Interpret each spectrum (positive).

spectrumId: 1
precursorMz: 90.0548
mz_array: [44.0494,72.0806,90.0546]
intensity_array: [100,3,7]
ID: Tentatively Alanine, CC(N)C(=O)O (C3H7NO2, [M+H]+). Likely class: Carboxylic acids and derivatives. Retention 1051 s. Energy setting: 50.
Peak formulas, by exact mass: 44.0494 = C2H6N+ loss of CH2O2; 90.0546 = C3H8NO2+ (precursor)
Possible structures for C3H7NO2 [M+H]+ (probability): Alanine, CC(N)C(=O)O 0.51; Sarcosine, CNCC(=O)O 0.13; not listed 0.36

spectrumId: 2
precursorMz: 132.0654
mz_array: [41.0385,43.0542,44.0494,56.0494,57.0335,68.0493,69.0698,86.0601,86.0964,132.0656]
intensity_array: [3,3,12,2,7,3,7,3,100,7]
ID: Ion formula C5H10NO3+; adduct and structure open. Much of the strong signal is not assigned to this ion. The spectrum may be mixed. Retention 1049 s. Energy setting: 50.

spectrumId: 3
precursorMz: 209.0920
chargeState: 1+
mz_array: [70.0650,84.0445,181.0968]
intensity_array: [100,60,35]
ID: Ion formula C10H13N2O3+; adduct and structure open. Likely class: Carboxylic acids and derivatives. Retention 1048 s. Energy setting: 50.
Peak formulas, by exact mass: 70.0650 = C4H8N+; 84.0445 = C4H6NO+; 181.0968 = C9H13N2O2+ loss of CO
Possible structures (probability): 1,7-diazatricyclo[7.3.0.03,7]dodecane-2,6,8-trione, O=C1C2CCC(=O)N2C(=O)C2CCCN12 as [M+H]+ 0.21; Cyclo(Pro-Glu), O=C(O)CCC1NC(=O)C2CCCN2C1=O as [M+H-H2O]+ 0.10; PyroGlu-Pro, O=C1CCC(C(=O)N2CCCC2C(=O)O)N1 as [M+H-H2O]+ 0.06; not listed 0.63

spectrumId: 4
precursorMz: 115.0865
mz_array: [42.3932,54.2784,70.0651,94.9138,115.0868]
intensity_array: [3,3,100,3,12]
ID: Ion C5H11N2O+, likely [M+H]+ of C5H10N2O; structure open. Likely class: Carboxylic acids and derivatives. A better scan would help confirm this. Retention 1050 s. Energy setting: 50.
Peak formulas, by exact mass: 70.0651 = C4H8N+ loss of CH3NO; 115.0868 = C5H11N2O+ (precursor)
Possible structures for C5H10N2O [M+H]+ (probability): prolinamide, NC(=O)C1CCCN1 0.29; not listed 0.71

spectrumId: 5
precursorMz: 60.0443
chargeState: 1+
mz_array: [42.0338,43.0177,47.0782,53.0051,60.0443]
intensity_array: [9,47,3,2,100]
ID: [M+H]+ of C2H5NO, probably Acetamide, CC(N)=O. Likely class: Carboximidic acids and derivatives. Retention 1051 s. Energy setting: 50.
Peak formulas, by exact mass: 42.0338 = C2H4N+ loss of H2O; 43.0177 = C2H3O+ loss of NH3; 60.0443 = C2H6NO+ (precursor)
Possible structures for C2H5NO [M+H]+ (probability): Acetamide, CC(N)=O 0.81; not listed 0.19

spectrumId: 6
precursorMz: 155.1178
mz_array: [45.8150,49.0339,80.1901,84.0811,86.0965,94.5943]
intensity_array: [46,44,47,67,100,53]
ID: Ion C8H15N2O+, likely [M+H]+ of C8H14N2O; structure open. Much of the strong signal is not assigned to this ion. Retention 1053 s. Energy setting: 50.

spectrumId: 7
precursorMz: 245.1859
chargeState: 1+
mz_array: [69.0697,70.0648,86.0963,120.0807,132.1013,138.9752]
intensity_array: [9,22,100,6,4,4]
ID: [M+H]+ of C12H24N2O3; a weak lead is H-Leu-Ile-OH, CCC(C)C(NC(=O)C(N)CC(C)C)C(=O)O or something close to it. Likely class: Carboxylic acids and derivatives. Retention 1052 s. Energy setting: 50.
Peak formulas, by exact mass: 69.0697 = C5H9+; 70.0648 = C4H8N+; 86.0963 = C5H12N+; 120.0807 = C8H10N+; 132.1013 = C6H14NO2+

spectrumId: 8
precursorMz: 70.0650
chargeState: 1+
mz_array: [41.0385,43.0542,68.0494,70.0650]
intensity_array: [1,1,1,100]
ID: Ion formula C4H8N+; adduct and structure open. Retention 1051 s. Energy setting: 50.
Peak formulas, by exact mass: 41.0385 = C3H5+ loss of CH3N; 43.0542 = C3H7+ loss of HCN; 70.0650 = C4H8N+ (precursor)

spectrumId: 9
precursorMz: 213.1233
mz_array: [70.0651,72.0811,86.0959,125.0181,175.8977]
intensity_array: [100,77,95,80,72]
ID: Ion C10H17N2O3+, likely [M+H]+ of C10H16N2O3; structure open. Retention 1050 s. Energy setting: 50.
Peak formulas, by exact mass: 70.0651 = C4H8N+; 72.0811 = C4H10N+; 86.0959 = C5H12N+

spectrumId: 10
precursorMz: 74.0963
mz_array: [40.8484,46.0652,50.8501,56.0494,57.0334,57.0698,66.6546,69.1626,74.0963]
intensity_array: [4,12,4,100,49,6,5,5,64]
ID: Ion C4H12N+, likely [M+H]+ of C4H11N; structure open. The spectrum may be mixed. Retention 1053 s. Energy setting: 50.

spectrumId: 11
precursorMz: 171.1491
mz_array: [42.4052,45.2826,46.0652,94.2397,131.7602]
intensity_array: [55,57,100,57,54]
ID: Ion formula C9H19N2O+; adduct and structure open. A better scan would help confirm this. Much of the strong signal is not assigned to this ion. Retention 1050 s. Energy setting: 50.

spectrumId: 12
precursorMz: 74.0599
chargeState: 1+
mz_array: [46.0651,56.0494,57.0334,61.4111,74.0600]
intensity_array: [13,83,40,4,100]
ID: Ion C3H8NO+, likely [M+H]+ of C3H7NO; structure open. Retention 1049 s. Energy setting: 50.
Peak formulas, by exact mass: 46.0651 = C2H8N+ loss of CO; 56.0494 = C3H6N+ loss of H2O; 57.0334 = C3H5O+ loss of NH3; 74.0600 = C3H8NO+ (precursor)
Possible structures for C3H7NO [M+H]+ (probability): Aminoacetone, CC(=O)CN 0.39; Propanamide, CCC(N)=O 0.09; 2-aminoprop-2-en-1-ol, C=C(N)CO 0.03; not listed 0.49

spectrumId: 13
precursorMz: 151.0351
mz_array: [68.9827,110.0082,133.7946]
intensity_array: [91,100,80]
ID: Likely magnesium adduct ion: MgC5H7N2O2+. A better scan would help confirm this. The spectrum may be mixed. Retention 1049 s. Energy setting: 50.

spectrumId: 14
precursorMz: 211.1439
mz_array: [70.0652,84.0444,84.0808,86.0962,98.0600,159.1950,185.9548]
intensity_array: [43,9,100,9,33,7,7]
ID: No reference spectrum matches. No confident formula. Low-mass fragments fit 98.0600 C5H8NO+, 86.0962 C5H12N+, 84.0808 C5H10N+, 84.0444 C4H6NO+, 70.0652 C4H8N+. Commonly read as 84.0808 (lysine or pipecolate immonium), 70.0652 (proline immonium), though other structures fit. The spectrum may be mixed. Retention 1050 s. Energy setting: 50.

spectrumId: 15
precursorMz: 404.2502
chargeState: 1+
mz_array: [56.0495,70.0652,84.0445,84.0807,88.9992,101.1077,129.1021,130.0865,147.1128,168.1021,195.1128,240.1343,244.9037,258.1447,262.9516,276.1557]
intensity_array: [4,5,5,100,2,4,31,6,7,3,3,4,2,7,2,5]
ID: [M+H]+ of C17H33N5O6; a weak lead is lysylglutamyllysine, NCCCCC(N)C(=O)NC(CCC(=O)O)C(=O)NC(CCCCN)C(=O)O or something close to it. Likely class: Polypeptides. Retention 1047 s. Energy setting: 50.
Peak formulas, by exact mass: 70.0652 = C4H8N+; 84.0445 = C4H6NO+; 84.0807 = C5H10N+; 129.1021 = C6H13N2O+; 130.0865 = C6H12NO2+; 147.1128 = C6H15N2O2+; 240.1343 = C11H18N3O3+; 258.1447 = C11H20N3O4+; 276.1557 = C11H22N3O5+
Possible structures for C17H33N5O6 [M+H]+ (probability): lysylglutamyllysine, NCCCCC(N)C(=O)NC(CCC(=O)O)C(=O)NC(CCCCN)C(=O)O 0.66; glutamyllysyllysine, NCCCCC(NC(=O)C(CCCCN)NC(=O)C(N)CCC(=O)O)C(=O)O 0.04; not listed 0.30

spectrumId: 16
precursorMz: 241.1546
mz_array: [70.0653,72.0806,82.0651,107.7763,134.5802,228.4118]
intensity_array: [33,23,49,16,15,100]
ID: Ion C12H21N2O3+, likely [M+H]+ of C12H20N2O3; structure open. Much of the strong signal is not assigned to this ion. Retention 1051 s. Energy setting: 50.

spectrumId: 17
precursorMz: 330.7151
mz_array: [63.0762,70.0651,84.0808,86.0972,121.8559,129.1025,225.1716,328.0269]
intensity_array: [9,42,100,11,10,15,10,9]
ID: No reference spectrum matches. No confident formula. Low-mass fragments fit 129.1025 C6H13N2O+, 84.0808 C5H10N+, 70.0651 C4H8N+. Commonly read as 84.0808 (lysine or pipecolate immonium), 70.0651 (proline immonium), though other structures fit. Retention 1049 s. Energy setting: 50.

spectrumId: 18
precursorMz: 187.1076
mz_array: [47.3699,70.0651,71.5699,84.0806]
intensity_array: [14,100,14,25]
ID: Ion C8H15N2O3+, likely [M+H]+ of C8H14N2O3; structure open. Likely class: Carboxylic acids and derivatives. Retention 1052 s. Energy setting: 50.
Peak formulas, by exact mass: 70.0651 = C4H8N+; 84.0806 = C5H10N+
Possible structures for C8H14N2O3 [M+H]+ (probability): Alanyl-proline, CC(N)C(=O)N1CCCC1C(=O)O 0.23; H-pro-ala-oh, CC(NC(=O)C1CCCN1)C(=O)O 0.03; not listed 0.74

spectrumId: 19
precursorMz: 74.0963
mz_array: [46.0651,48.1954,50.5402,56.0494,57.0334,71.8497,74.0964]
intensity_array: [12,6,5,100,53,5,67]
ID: Ion formula probably C4H12N+. The spectrum may be mixed. Retention 1048 s. Energy setting: 50.

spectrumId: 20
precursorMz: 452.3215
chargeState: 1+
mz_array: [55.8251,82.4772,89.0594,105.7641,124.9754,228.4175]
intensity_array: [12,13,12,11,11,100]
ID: Ion formula probably C22H46NO8+. A better scan would help confirm this. Much of the strong signal is not assigned to this ion. Retention 1052 s. Energy setting: 50.

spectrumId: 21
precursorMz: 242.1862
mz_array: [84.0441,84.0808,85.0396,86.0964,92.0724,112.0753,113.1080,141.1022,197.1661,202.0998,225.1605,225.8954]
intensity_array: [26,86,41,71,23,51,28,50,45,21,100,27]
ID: Ion C12H24N3O2+, likely [M+H]+ of C12H23N3O2; structure open. Retention 1049 s. Energy setting: 50.
Peak formulas, by exact mass: 84.0441 = C4H6NO+; 84.0808 = C5H10N+; 85.0396 = C3H5N2O+; 86.0964 = C5H12N+; 112.0753 = C6H10NO+; 113.1080 = C6H13N2+; 141.1022 = C7H13N2O+; 225.1605 = C12H21N2O2+ loss of NH3
Possible structures for C12H23N3O2 [M+H]+ (probability): 3-(4-aminobutyl)-6-(2-methylpropyl)piperazine-2,5-dione, CC(C)CC1NC(=O)C(CCCCN)NC1=O 0.34; 3-(4-aminobutyl)-6-[(2S)-butan-2-yl]piperazine-2,5-dione, CCC(C)C1NC(=O)C(CCCCN)NC1=O (in silico) 0.12; not listed 0.54

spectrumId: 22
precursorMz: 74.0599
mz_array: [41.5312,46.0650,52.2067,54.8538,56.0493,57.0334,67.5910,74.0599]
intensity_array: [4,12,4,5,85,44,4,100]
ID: Ion formula C3H8NO+; adduct and structure open. Possibly formed in the source. Retention 1054 s. Energy setting: 50.
Peak formulas, by exact mass: 46.0650 = C2H8N+ loss of CO; 56.0493 = C3H6N+ loss of H2O; 57.0334 = C3H5O+ loss of NH3; 74.0599 = C3H8NO+ (precursor)

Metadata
Organism: Escherichia coli
Acquired on: Thermo Orbitrap Exploris 240
Time: 2 h
Strain: clinical isolate
Dose: 4x MIC
Material: culture supernatant
Dataset: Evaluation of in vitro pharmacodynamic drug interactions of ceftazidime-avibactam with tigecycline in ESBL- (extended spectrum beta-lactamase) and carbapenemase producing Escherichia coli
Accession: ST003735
